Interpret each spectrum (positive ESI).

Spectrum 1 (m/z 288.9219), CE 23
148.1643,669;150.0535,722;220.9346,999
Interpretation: Reads as inorganic or metal-containing ion. A better scan would help confirm this. (p = 0.78). It comes off at 23.0 min.

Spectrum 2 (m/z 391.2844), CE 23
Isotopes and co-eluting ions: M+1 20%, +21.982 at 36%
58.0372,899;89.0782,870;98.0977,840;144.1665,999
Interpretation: Ion formula probably C24H39O4+. A better scan would help confirm this. Some main peaks are unassigned, so the spectrum may be mixed. It comes off at 22.9 min.

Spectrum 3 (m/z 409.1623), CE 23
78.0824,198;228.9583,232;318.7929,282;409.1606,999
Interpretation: Ion formula probably C22H26NaO6+. This ion alone may not settle the call. It comes off at 22.9 min.

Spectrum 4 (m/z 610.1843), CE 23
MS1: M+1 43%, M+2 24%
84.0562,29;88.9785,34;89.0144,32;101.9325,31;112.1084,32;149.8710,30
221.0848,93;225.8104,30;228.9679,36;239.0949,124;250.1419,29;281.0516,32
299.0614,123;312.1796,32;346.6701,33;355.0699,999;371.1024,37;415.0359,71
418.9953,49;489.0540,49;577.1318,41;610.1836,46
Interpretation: Reads as siloxane background ion. (p = 0.95). It comes off at 22.9 min.

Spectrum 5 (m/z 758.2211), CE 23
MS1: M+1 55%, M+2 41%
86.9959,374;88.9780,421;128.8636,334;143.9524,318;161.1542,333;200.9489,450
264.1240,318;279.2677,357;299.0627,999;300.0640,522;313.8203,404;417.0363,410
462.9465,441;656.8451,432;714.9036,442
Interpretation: Reads as siloxane background ion. A better scan would help confirm this. (p = 0.93). It comes off at 22.8 min.

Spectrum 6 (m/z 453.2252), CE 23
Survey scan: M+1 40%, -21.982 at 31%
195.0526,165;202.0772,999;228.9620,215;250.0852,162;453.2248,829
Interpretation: Ion formula probably C25H34NaO6+. This ion alone may not settle the call. (p = 0.59). It comes off at 22.9 min.

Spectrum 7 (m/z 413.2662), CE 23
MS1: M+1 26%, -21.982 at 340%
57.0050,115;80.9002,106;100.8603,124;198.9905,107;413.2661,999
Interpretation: Ion formula probably C24H38NaO4+. A better scan would help confirm this. It comes off at 22.8 min.

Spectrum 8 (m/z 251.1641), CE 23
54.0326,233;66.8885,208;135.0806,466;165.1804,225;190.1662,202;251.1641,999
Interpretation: Ion formula probably C15H23O3+. It comes off at 23.0 min.

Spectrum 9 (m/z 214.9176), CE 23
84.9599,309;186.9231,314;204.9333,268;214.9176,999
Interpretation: Reads as inorganic or metal-containing ion. (p = 0.80). It comes off at 23.0 min.

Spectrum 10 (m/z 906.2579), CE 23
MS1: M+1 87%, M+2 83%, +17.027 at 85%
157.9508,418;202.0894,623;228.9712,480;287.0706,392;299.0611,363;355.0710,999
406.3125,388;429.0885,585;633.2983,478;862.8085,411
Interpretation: Reads as siloxane background ion. A better scan would help confirm this. (p = 0.93). It comes off at 23.0 min.

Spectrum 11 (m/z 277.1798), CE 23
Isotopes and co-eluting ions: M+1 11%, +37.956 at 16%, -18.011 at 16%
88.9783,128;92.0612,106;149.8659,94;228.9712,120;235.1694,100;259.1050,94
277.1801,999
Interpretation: Losses from the precursor: C2H2O to 235.1694. Ion formula probably C17H25O3+. A better scan would help confirm this. It comes off at 23.0 min.

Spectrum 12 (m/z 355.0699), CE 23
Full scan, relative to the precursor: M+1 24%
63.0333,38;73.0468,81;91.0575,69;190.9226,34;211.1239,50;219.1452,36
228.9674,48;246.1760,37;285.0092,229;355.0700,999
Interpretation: Reads as siloxane background ion. (p = 0.95). It comes off at 23.0 min.

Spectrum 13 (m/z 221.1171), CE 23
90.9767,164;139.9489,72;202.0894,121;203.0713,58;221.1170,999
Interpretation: Ion formula probably C13H17O3+. It comes off at 23.0 min.

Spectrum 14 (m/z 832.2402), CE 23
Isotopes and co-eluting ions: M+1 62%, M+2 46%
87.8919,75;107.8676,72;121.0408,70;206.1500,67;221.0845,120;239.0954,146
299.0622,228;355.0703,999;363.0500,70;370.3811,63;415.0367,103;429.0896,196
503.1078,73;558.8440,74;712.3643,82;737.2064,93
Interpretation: Reads as siloxane background ion. (p = 0.95). It comes off at 22.9 min.

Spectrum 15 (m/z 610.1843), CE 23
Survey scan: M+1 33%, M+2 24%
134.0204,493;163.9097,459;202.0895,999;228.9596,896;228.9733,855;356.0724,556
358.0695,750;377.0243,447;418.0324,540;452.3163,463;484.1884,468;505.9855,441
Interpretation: Reads as siloxane background ion. A better scan would help confirm this. (p = 0.93). It comes off at 23.0 min.

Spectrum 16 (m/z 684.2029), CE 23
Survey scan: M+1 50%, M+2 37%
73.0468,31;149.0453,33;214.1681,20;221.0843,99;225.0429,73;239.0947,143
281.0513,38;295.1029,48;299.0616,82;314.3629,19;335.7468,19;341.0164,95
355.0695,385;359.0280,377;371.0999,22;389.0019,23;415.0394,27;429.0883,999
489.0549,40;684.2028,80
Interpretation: Reads as siloxane background ion. (p = 0.95). It comes off at 23.0 min.

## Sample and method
Sample origin: Homo sapiens
MS platform: Thermo Orbitrap Exploris 240
Treatment: HCMV infection (TB40/E-GFP)
Strain: HFF-hTERT fibroblasts
Time: 24 hours post infection
Material: cultured fibroblast cells
Run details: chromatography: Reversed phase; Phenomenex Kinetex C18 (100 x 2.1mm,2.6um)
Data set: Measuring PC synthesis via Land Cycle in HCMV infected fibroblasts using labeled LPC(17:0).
